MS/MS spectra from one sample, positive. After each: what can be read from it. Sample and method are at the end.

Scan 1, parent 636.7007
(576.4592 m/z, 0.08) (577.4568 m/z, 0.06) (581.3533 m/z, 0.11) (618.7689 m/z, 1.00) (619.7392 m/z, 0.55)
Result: Reads as inorganic or metal-containing ion. This scan alone may not settle the call. Observed at 4859 s.

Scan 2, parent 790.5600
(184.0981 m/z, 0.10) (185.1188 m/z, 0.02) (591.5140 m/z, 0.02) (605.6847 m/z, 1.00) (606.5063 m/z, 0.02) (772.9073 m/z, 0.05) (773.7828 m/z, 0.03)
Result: Best ion formula, uncertain: C42H81NO10P+. This scan alone may not settle the call. Observed at 4847 s.

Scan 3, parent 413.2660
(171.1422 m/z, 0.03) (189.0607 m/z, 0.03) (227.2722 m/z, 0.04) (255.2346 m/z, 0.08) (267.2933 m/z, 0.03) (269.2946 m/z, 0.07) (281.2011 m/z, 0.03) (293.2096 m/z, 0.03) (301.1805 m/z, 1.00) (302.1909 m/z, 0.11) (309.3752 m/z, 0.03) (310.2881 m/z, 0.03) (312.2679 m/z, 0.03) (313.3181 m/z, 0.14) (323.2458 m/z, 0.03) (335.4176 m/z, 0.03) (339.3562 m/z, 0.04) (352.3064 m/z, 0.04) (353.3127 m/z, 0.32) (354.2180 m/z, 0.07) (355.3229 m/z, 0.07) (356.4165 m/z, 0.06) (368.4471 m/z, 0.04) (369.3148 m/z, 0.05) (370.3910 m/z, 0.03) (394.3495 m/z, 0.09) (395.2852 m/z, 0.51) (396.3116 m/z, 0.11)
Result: Best ion formula, uncertain: C24H38NaO4+. Observed at 4888 s.

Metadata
Organism: Homo sapiens
Acquired on: LTQ Orbitrap Velos
Preparation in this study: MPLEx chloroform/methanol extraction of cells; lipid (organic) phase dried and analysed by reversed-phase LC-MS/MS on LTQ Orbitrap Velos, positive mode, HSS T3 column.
Time: 12 h
Material: primary human airway epithelial cells
Extract: MPLEx chloroform/methanol, lipid phase
Method: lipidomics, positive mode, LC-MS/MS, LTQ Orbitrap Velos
Treatment: icMERS-CoV infection
Study: Primary human airway epithelial cells lipidome response to an icMERS coronavirus
Tags: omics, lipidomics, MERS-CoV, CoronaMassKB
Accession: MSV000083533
